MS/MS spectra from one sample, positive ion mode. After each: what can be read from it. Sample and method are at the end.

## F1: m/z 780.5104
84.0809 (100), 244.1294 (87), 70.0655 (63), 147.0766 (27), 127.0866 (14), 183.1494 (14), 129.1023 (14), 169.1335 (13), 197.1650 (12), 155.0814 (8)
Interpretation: By mass alone: 169.1335 C9H17N2O+, 155.0814 C7H11N2O2+, 147.0766 C5H11N2O3+, 129.1023 C6H13N2O+, 127.0866 C6H11N2O+, 84.0809 C5H10N+, 70.0655 C4H8N+. Commonly read as 84.0809 (lysine or pipecolate immonium), 70.0655 (proline immonium), though other structures fit. No confident formula. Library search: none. Elutes at 203 s.

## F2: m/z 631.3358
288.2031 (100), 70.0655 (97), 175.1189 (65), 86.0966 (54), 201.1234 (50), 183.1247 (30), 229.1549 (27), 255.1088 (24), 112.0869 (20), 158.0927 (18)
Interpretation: By mass alone: 158.0927 C6H12N3O2+, 112.0869 C5H10N3+, 86.0966 C5H12N+, 70.0655 C4H8N+. Commonly read as 86.0966 (leucine or isoleucine immonium), 70.0655 (proline immonium), though other structures fit. No confident formula. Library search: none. Elutes at 133 s.

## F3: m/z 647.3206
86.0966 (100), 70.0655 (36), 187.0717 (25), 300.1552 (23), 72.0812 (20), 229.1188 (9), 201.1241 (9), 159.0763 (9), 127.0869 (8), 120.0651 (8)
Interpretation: By mass alone: 159.0763 C6H11N2O3+, 127.0869 C6H11N2O+, 120.0651 C4H10NO3+, 86.0966 C5H12N+, 72.0812 C4H10N+, 70.0655 C4H8N+. Commonly read as 86.0966 (leucine or isoleucine immonium), 70.0655 (proline immonium), though other structures fit. No confident formula. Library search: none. Elutes at 146 s.

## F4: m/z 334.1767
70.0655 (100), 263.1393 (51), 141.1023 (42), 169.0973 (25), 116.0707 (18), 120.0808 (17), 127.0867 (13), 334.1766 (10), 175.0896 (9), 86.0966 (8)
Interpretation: [M+H]+ of C17H23N3O4; a weak lead is Ala-Phe-Pro, CC(N)C(=O)NC(Cc1ccccc1)C(=O)N1CCCC1C(=O)O or something close to it. Elutes at 152 s.
Structure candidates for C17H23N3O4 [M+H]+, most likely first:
- Ala-Phe-Pro, CC(N)C(=O)NC(Cc1ccccc1)C(=O)N1CCCC1C(=O)O: 0.26
- Ala-Pro-Phe, CC(N)C(=O)N1CCCC1C(=O)NC(Cc1ccccc1)C(=O)O: 0.22
- not listed: 0.52
Fragment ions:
- 334.1766 C17H24N3O4+ precursor
- 263.1393 C14H19N2O3+
- 169.0973 C8H13N2O2+
- 141.1023 C7H13N2O+
- 127.0867 C6H11N2O+
- 120.0808 C8H10N+
- 116.0707 C5H10NO2+
- 86.0966 C5H12N+
- 70.0655 C4H8N+

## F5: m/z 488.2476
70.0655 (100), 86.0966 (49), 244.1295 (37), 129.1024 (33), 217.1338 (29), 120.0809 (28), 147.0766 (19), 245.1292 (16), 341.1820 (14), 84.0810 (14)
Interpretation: By mass alone: 147.0766 C5H11N2O3+, 129.1024 C6H13N2O+, 120.0809 C8H10N+, 86.0966 C5H12N+, 84.0810 C5H10N+, 70.0655 C4H8N+. Commonly read as 120.0809 (phenylalanine immonium), 86.0966 (leucine or isoleucine immonium), 70.0655 (proline immonium), though other structures fit. No confident formula. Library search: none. Elutes at 138 s.

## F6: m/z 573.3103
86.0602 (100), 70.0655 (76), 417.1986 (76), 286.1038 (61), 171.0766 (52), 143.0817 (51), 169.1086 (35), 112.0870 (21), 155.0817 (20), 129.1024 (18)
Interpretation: By mass alone: 171.0766 C7H11N2O3+, 169.1086 C7H13N4O+, 155.0817 C7H11N2O2+, 143.0817 C6H11N2O2+, 129.1024 C6H13N2O+, 112.0870 C5H10N3+, 86.0602 C4H8NO+, 70.0655 C4H8N+. Commonly read as 70.0655 (proline immonium), though other structures fit. Ranked ion formulas (unconfirmed): C21H45N6O12+ (score 0.28, explains 100%). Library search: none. Elutes at 176 s.

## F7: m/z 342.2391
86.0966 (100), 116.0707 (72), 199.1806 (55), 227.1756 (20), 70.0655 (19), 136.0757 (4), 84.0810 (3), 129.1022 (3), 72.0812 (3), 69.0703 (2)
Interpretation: [M+H]+ of C17H31N3O4; a weak lead is Ile-Ile-Pro, CCC(C)C(N)C(=O)NC(C(=O)N1CCCC1C(=O)O)C(C)CC or something close to it. Likely class: Carboxylic acids and derivatives. Elutes at 146 s.
Structure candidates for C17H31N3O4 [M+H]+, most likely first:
- Ile-Ile-Pro, CCC(C)C(N)C(=O)NC(C(=O)N1CCCC1C(=O)O)C(C)CC: 0.25
- Ile-Leu-Pro, CCC(C)C(N)C(=O)NC(CC(C)C)C(=O)N1CCCC1C(=O)O: 0.08
- Leu-Ile-Pro, CCC(C)C(NC(=O)C(N)CC(C)C)C(=O)N1CCCC1C(=O)O: 0.05
- Leu-Leu-Pro, CC(C)CC(N)C(=O)NC(CC(C)C)C(=O)N1CCCC1C(=O)O: 0.05
- not listed: 0.57
Fragment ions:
- 227.1756 C12H23N2O2+
- 199.1806 C11H23N2O+
- 136.0757 C8H10NO+
- 116.0707 C5H10NO2+
- 86.0966 C5H12N+
- 70.0655 C4H8N+

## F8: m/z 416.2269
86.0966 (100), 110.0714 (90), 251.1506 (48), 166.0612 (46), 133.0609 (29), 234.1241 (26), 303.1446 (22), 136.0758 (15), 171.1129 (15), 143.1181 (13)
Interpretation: By mass alone: 171.1129 C8H15N2O2+, 143.1181 C7H15N2O+, 136.0758 C8H10NO+, 110.0714 C5H8N3+, 86.0966 C5H12N+. Commonly read as 110.0714 (histidine immonium), 86.0966 (leucine or isoleucine immonium), though other structures fit. No confident formula. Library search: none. Elutes at 144 s.

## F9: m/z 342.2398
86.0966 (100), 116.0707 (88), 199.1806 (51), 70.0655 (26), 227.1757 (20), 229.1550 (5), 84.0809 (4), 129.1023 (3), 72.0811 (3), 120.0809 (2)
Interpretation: [M+H]+ of C17H31N3O4; a weak lead is Ile-Ile-Pro, CCC(C)C(N)C(=O)NC(C(=O)N1CCCC1C(=O)O)C(C)CC or something close to it. Likely class: Carboxylic acids and derivatives. Elutes at 177 s.
Structure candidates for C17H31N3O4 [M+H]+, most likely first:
- Ile-Ile-Pro, CCC(C)C(N)C(=O)NC(C(=O)N1CCCC1C(=O)O)C(C)CC: 0.25
- Ile-Leu-Pro, CCC(C)C(N)C(=O)NC(CC(C)C)C(=O)N1CCCC1C(=O)O: 0.08
- Leu-Ile-Pro, CCC(C)C(NC(=O)C(N)CC(C)C)C(=O)N1CCCC1C(=O)O: 0.05
- Leu-Leu-Pro, CC(C)CC(N)C(=O)NC(CC(C)C)C(=O)N1CCCC1C(=O)O: 0.05
- not listed: 0.57
Fragment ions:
- 229.1550 C11H21N2O3+
- 227.1757 C12H23N2O2+
- 199.1806 C11H23N2O+
- 116.0707 C5H10NO2+
- 86.0966 C5H12N+
- 70.0655 C4H8N+

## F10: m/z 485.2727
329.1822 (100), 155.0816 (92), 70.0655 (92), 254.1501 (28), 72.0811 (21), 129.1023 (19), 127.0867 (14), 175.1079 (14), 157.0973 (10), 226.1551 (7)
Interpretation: Ion C21H37N6O7+, likely [M+H]+ of C21H36N6O7; structure open. Likely class: Polypeptides. A better scan would help confirm this. Elutes at 141 s.
Fragment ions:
- 329.1822 C14H25N4O5+
- 254.1501 C12H20N3O3+
- 226.1551 C11H20N3O2+
- 175.1079 C7H15N2O3+
- 157.0973 C7H13N2O2+
- 155.0816 C7H11N2O2+
- 129.1023 C6H13N2O+
- 127.0867 C6H11N2O+
- 72.0811 C4H10N+
- 70.0655 C4H8N+

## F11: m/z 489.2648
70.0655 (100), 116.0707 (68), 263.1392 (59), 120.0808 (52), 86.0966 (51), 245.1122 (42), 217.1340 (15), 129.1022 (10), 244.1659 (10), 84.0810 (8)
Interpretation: By mass alone: 129.1022 C6H13N2O+, 120.0808 C8H10N+, 116.0707 C5H10NO2+, 86.0966 C5H12N+, 84.0810 C5H10N+, 70.0655 C4H8N+. Commonly read as 120.0808 (phenylalanine immonium), 86.0966 (leucine or isoleucine immonium), 70.0655 (proline immonium), though other structures fit. No confident formula. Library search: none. Elutes at 196 s.

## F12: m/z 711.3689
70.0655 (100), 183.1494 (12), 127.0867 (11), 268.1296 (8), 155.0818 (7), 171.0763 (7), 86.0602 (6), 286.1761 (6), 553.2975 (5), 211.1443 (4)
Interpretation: Ion C31H51N8O11+, likely [M+H]+ of C31H50N8O11; structure open. Likely class: Polypeptides. Elutes at 170 s.
Fragment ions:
- 553.2975 C25H41N6O8+
- 286.1761 C13H24N3O4+
- 268.1296 C12H18N3O4+
- 183.1494 C10H19N2O+
- 171.0763 C7H11N2O3+
- 155.0818 C7H11N2O2+
- 127.0867 C6H11N2O+
- 86.0602 C4H8NO+
- 70.0655 C4H8N+

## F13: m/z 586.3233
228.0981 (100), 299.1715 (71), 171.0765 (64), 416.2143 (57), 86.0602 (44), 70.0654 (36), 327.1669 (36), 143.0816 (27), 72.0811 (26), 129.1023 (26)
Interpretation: By mass alone: 171.0765 C7H11N2O3+, 143.0816 C6H11N2O2+, 129.1023 C6H13N2O+, 86.0602 C4H8NO+, 72.0811 C4H10N+, 70.0654 C4H8N+. Commonly read as 70.0654 (proline immonium), though other structures fit. No confident formula. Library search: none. Elutes at 151 s.

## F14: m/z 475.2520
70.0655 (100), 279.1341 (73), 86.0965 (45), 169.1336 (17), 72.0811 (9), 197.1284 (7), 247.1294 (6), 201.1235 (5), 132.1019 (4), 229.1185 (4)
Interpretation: Best ion formula, uncertain: C22H36N4NaO6+. Another ion of the same compound would help confirm this. Elutes at 188 s.
Fragment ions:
- 279.1341 C14H19N2O4+
- 247.1294 C10H19N2O5+
- 201.1235 C9H17N2O3+
- 197.1284 C10H17N2O2+
- 169.1336 C9H17N2O+
- 132.1019 C6H14NO2+
- 86.0965 C5H12N+
- 72.0811 C4H10N+
- 70.0655 C4H8N+

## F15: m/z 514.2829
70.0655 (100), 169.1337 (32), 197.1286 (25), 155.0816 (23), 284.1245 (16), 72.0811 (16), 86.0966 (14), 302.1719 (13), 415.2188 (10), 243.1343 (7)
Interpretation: By mass alone: 169.1337 C9H17N2O+, 155.0816 C7H11N2O2+, 86.0966 C5H12N+, 72.0811 C4H10N+, 70.0655 C4H8N+. Commonly read as 70.0655 (proline immonium), though other structures fit. No confident formula. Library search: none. Elutes at 194 s.

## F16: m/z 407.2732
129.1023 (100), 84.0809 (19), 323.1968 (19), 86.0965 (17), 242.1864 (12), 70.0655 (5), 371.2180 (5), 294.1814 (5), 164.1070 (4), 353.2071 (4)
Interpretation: By mass alone: 129.1023 C6H13N2O+, 86.0965 C5H12N+, 84.0809 C5H10N+, 70.0655 C4H8N+. Commonly read as 86.0965 (leucine or isoleucine immonium), 84.0809 (lysine or pipecolate immonium), though other structures fit. No confident formula. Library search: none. Elutes at 135 s.

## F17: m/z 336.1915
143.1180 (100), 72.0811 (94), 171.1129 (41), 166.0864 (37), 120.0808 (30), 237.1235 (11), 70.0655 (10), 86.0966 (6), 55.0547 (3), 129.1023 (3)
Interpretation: [M+H]+ of C17H25N3O4; a weak lead is Ala-Val-Phe, CC(N)C(=O)NC(C(=O)NC(Cc1ccccc1)C(=O)O)C(C)C or something close to it. Likely class: Polypeptides. Elutes at 194 s.
Structure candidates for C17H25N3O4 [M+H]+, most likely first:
- Ala-Val-Phe, CC(N)C(=O)NC(C(=O)NC(Cc1ccccc1)C(=O)O)C(C)C: 0.25
- Val-Ala-Phe, CC(NC(=O)C(N)C(C)C)C(=O)NC(Cc1ccccc1)C(=O)O: 0.07
- not listed: 0.68
Fragment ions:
- 237.1235 C12H17N2O3+
- 171.1129 C8H15N2O2+
- 166.0864 C9H12NO2+
- 143.1180 C7H15N2O+
- 120.0808 C8H10N+
- 86.0966 C5H12N+
- 72.0811 C4H10N+
- 70.0655 C4H8N+

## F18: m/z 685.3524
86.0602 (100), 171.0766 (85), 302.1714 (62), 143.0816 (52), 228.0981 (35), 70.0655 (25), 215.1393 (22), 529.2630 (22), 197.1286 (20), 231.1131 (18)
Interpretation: By mass alone: 171.0766 C7H11N2O3+, 143.0816 C6H11N2O2+, 86.0602 C4H8NO+, 70.0655 C4H8N+. Commonly read as 70.0655 (proline immonium), though other structures fit. No confident formula. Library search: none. Elutes at 177 s.

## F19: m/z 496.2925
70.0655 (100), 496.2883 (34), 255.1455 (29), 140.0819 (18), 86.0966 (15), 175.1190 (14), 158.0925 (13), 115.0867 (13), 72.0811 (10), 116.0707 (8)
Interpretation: By mass alone: 158.0925 C6H12N3O2+, 140.0819 C6H10N3O+, 116.0707 C5H10NO2+, 115.0867 C5H11N2O+, 86.0966 C5H12N+, 72.0811 C4H10N+, 70.0655 C4H8N+. Commonly read as 86.0966 (leucine or isoleucine immonium), 70.0655 (proline immonium), though other structures fit. Ranked ion formulas (unconfirmed): C27H38N5O4+ (score 0.25, explains 100%). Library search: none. Elutes at 185 s.

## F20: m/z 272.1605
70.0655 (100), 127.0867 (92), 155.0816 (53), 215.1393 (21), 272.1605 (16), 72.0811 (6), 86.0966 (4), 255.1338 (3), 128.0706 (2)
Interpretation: [M+H]+ of C12H21N3O4; a weak lead is Gly-Pro-Val, CC(C)C(NC(=O)C1CCCN1C(=O)CN)C(=O)O or something close to it. Likely class: Polypeptides. Elutes at 182 s.
Structure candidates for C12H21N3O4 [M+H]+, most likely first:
- Gly-Pro-Val, CC(C)C(NC(=O)C1CCCN1C(=O)CN)C(=O)O: 0.68
- not listed: 0.32
Fragment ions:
- 272.1605 C12H22N3O4+ precursor
- 215.1393 C10H19N2O3+
- 155.0816 C7H11N2O2+
- 127.0867 C6H11N2O+
- 72.0811 C4H10N+
- 70.0655 C4H8N+

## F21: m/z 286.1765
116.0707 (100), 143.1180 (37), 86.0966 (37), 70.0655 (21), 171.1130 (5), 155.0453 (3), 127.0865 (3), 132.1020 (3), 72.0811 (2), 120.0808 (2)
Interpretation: [M+H]+ of C13H23N3O4; a weak lead is Ala-Val-Pro, CC(N)C(=O)NC(C(=O)N1CCCC1C(=O)O)C(C)C or something close to it. Likely class: Carboxylic acids and derivatives. Elutes at 138 s.
Structure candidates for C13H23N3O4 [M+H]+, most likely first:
- Ala-Val-Pro, CC(N)C(=O)NC(C(=O)N1CCCC1C(=O)O)C(C)C: 0.51
- Val-Ala-Pro, CC(NC(=O)C(N)C(C)C)C(=O)N1CCCC1C(=O)O: 0.04
- CC(C)CC(N)C(=O)NCC(=O)N1CCCC1C(=O)O: 0.04
- not listed: 0.41
Fragment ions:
- 171.1130 C8H15N2O2+
- 143.1180 C7H15N2O+
- 116.0707 C5H10NO2+
- 86.0966 C5H12N+
- 70.0655 C4H8N+

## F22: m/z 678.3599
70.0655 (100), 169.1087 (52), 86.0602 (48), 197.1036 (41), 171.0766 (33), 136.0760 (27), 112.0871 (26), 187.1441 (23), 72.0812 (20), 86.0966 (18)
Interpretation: Best ion formula, uncertain: C30H48N9O9+. Elutes at 176 s.
Structure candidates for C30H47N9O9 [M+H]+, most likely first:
- CC(C)CC(NC(=O)CNC(=O)C1CC(O)CN1C(=O)C(Cc1ccc(O)cc1)NC(=O)CNC(=O)C(N)CCCNC(=N)N)C(=O)O (in silico): 0.11
- not listed: 0.89
Fragment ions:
- 197.1036 C8H13N4O2+
- 187.1441 C9H19N2O2+
- 171.0766 C7H11N2O3+
- 169.1087 C7H13N4O+
- 136.0760 C8H10NO+
- 112.0871 C5H10N3+
- 86.0966 C5H12N+
- 86.0602 C4H8NO+
- 72.0812 C4H10N+
- 70.0655 C4H8N+

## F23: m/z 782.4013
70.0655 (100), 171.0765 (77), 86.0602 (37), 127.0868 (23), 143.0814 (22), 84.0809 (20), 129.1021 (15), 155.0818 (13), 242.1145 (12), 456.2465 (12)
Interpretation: By mass alone: 171.0765 C7H11N2O3+, 155.0818 C7H11N2O2+, 143.0814 C6H11N2O2+, 129.1021 C6H13N2O+, 127.0868 C6H11N2O+, 86.0602 C4H8NO+, 84.0809 C5H10N+, 70.0655 C4H8N+. Commonly read as 84.0809 (lysine or pipecolate immonium), 70.0655 (proline immonium), though other structures fit. No confident formula. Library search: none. Elutes at 201 s.

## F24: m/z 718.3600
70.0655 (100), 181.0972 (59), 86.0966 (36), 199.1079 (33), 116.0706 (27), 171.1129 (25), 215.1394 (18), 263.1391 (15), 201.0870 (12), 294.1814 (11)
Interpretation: Ion C30H52N7O13+, likely [M+H]+ of C30H51N7O13; structure open. Elutes at 200 s.
Fragment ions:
- 294.1814 C15H24N3O3+
- 263.1391 C14H19N2O3+
- 215.1394 C10H19N2O3+
- 201.0870 C8H13N2O4+
- 199.1079 C9H15N2O3+
- 181.0972 C9H13N2O2+
- 171.1129 C8H15N2O2+
- 116.0706 C5H10NO2+
- 86.0966 C5H12N+
- 70.0655 C4H8N+

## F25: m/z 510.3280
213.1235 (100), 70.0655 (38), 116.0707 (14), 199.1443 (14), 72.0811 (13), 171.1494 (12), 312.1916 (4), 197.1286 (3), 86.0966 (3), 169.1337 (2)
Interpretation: [M+H]+ of C25H43N5O6; probably CC(C)C(N)C(=O)NC(C(=O)NC(C(=O)N1CCCC1C(=O)N1CCCC1C(=O)O)C(C)C)C(C)C or a near isomer. Likely class: Polypeptides. Elutes at 191 s.
Structure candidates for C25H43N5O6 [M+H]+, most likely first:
- CC(C)C(N)C(=O)NC(C(=O)NC(C(=O)N1CCCC1C(=O)N1CCCC1C(=O)O)C(C)C)C(C)C: 0.79
- not listed: 0.21
Fragment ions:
- 213.1235 C10H17N2O3+
- 199.1443 C10H19N2O2+
- 171.1494 C9H19N2O+
- 116.0707 C5H10NO2+
- 72.0811 C4H10N+
- 70.0655 C4H8N+

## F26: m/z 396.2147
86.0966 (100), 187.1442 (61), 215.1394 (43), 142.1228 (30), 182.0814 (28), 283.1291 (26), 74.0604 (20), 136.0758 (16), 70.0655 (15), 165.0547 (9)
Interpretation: Ion C19H30N3O6+, likely [M+H]+ of C19H29N3O6; structure open. Likely class: Polypeptides. Elutes at 138 s.
Structure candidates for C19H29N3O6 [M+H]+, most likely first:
- Thr-Leu-Tyr, CC(C)CC(NC(=O)C(N)C(C)O)C(=O)NC(Cc1ccc(O)cc1)C(=O)O: 0.27
- Thr-Ile-Tyr, CCC(C)C(NC(=O)C(N)C(C)O)C(=O)NC(Cc1ccc(O)cc1)C(=O)O: 0.11
- not listed: 0.62
Fragment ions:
- 283.1291 C13H19N2O5+
- 215.1394 C10H19N2O3+
- 187.1442 C9H19N2O2+
- 182.0814 C9H12NO3+
- 165.0547 C9H9O3+
- 142.1228 C8H16NO+
- 136.0758 C8H10NO+
- 86.0966 C5H12N+
- 74.0604 C3H8NO+
- 70.0655 C4H8N+

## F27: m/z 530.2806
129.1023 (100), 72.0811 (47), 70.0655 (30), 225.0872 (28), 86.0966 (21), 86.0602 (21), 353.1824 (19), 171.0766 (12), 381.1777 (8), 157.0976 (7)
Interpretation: By mass alone: 171.0766 C7H11N2O3+, 157.0976 C7H13N2O2+, 129.1023 C6H13N2O+, 86.0966 C5H12N+, 86.0602 C4H8NO+, 72.0811 C4H10N+, 70.0655 C4H8N+. Commonly read as 86.0966 (leucine or isoleucine immonium), 70.0655 (proline immonium), though other structures fit. No confident formula. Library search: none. Elutes at 182 s.

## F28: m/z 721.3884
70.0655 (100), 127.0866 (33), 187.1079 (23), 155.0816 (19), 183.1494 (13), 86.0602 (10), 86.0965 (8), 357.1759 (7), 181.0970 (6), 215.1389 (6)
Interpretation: Best ion formula, uncertain: C33H53N8O10+. Elutes at 198 s.
Fragment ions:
- 215.1389 C10H19N2O3+
- 187.1079 C8H15N2O3+
- 183.1494 C10H19N2O+
- 181.0970 C9H13N2O2+
- 155.0816 C7H11N2O2+
- 127.0866 C6H11N2O+
- 86.0965 C5H12N+
- 86.0602 C4H8NO+
- 70.0655 C4H8N+

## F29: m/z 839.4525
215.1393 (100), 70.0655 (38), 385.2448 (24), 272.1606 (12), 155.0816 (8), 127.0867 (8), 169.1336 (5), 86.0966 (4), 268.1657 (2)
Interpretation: By mass alone: 155.0816 C7H11N2O2+, 127.0867 C6H11N2O+, 70.0655 C4H8N+. Commonly read as 70.0655 (proline immonium), though other structures fit. No confident formula. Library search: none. Elutes at 180 s.

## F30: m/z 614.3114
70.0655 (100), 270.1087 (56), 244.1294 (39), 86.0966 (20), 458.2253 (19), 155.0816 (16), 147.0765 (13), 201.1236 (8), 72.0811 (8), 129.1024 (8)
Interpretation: By mass alone: 155.0816 C7H11N2O2+, 147.0765 C5H11N2O3+, 129.1024 C6H13N2O+, 86.0966 C5H12N+, 72.0811 C4H10N+, 70.0655 C4H8N+. Commonly read as 86.0966 (leucine or isoleucine immonium), 70.0655 (proline immonium), though other structures fit. No confident formula. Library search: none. Elutes at 206 s.

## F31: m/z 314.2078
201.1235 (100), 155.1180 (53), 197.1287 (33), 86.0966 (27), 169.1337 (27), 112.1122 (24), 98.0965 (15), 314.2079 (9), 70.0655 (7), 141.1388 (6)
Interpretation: Ion C15H28N3O4+, likely [M+H]+ of C15H27N3O4; structure open. Likely class: Carboxylic acids and derivatives. Elutes at 162 s.
Fragment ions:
- 314.2079 C15H28N3O4+ precursor
- 201.1235 C9H17N2O3+
- 197.1287 C10H17N2O2+
- 169.1337 C9H17N2O+
- 155.1180 C8H15N2O+
- 141.1388 C8H17N2+
- 112.1122 C7H14N+
- 98.0965 C6H12N+
- 86.0966 C5H12N+
- 70.0655 C4H8N+

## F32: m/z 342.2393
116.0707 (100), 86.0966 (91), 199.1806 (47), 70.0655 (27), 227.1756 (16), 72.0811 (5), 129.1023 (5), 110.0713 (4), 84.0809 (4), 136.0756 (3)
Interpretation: [M+H]+ of C17H31N3O4; a weak lead is Ile-Ile-Pro, CCC(C)C(N)C(=O)NC(C(=O)N1CCCC1C(=O)O)C(C)CC or something close to it. Likely class: Carboxylic acids and derivatives. Elutes at 201 s.
Structure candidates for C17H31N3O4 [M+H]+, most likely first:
- Ile-Ile-Pro, CCC(C)C(N)C(=O)NC(C(=O)N1CCCC1C(=O)O)C(C)CC: 0.25
- Ile-Leu-Pro, CCC(C)C(N)C(=O)NC(CC(C)C)C(=O)N1CCCC1C(=O)O: 0.08
- Leu-Ile-Pro, CCC(C)C(NC(=O)C(N)CC(C)C)C(=O)N1CCCC1C(=O)O: 0.05
- Leu-Leu-Pro, CC(C)CC(N)C(=O)NC(CC(C)C)C(=O)N1CCCC1C(=O)O: 0.05
- not listed: 0.57
Fragment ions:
- 227.1756 C12H23N2O2+
- 199.1806 C11H23N2O+
- 129.1023 C6H13N2O+
- 116.0707 C5H10NO2+
- 110.0713 C5H8N3+
- 86.0966 C5H12N+
- 72.0811 C4H10N+
- 70.0655 C4H8N+

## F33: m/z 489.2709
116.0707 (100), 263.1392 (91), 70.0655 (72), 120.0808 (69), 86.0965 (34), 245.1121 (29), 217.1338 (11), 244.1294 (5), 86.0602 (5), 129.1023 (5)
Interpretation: Best ion formula, uncertain: C25H37N4O6+. Elutes at 194 s.
Fragment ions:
- 263.1392 C14H19N2O3+
- 244.1294 C10H18N3O4+
- 217.1338 C13H17N2O+
- 129.1023 C6H13N2O+
- 120.0808 C8H10N+
- 116.0707 C5H10NO2+
- 86.0965 C5H12N+
- 86.0602 C4H8NO+
- 70.0655 C4H8N+

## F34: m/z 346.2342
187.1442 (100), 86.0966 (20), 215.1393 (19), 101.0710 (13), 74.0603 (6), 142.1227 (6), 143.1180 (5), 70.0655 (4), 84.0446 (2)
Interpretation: [M+H]+ of C16H31N3O5; a weak lead is Thr-Leu-Ile, CCC(C)C(NC(=O)C(CC(C)C)NC(=O)C(N)C(C)O)C(=O)O or something close to it. Likely class: Polypeptides. Elutes at 191 s.
Structure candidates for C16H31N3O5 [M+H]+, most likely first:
- Thr-Ile-Ile, CCC(C)C(NC(=O)C(NC(=O)C(N)C(C)O)C(C)CC)C(=O)O: 0.13
- Thr-Ile-Leu, CCC(C)C(NC(=O)C(N)C(C)O)C(=O)NC(CC(C)C)C(=O)O: 0.07
- Thr-Leu-Ile, CCC(C)C(NC(=O)C(CC(C)C)NC(=O)C(N)C(C)O)C(=O)O: 0.05
- not listed: 0.75
Fragment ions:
- 215.1393 C10H19N2O3+
- 187.1442 C9H19N2O2+
- 143.1180 C7H15N2O+
- 142.1227 C8H16NO+
- 101.0710 C4H9N2O+
- 86.0966 C5H12N+
- 74.0603 C3H8NO+
- 70.0655 C4H8N+

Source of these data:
Organism: Bacteroides thetaiotaomicron
Mass spectrometer: Q Exactive
Preparation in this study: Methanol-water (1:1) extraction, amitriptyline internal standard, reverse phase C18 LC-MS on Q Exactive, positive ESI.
Time: 6 h
Method: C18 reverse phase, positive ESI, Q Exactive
Strain: VPI-5482
Setting: anaerobic
Material: culture supernatant
Extract: methanol-water (1:1)
Medium: diluted BHI
Dose: 100 uL
Treatment: none (BHI only)
Study: Bacteroides thetaiotaomicron
Accession: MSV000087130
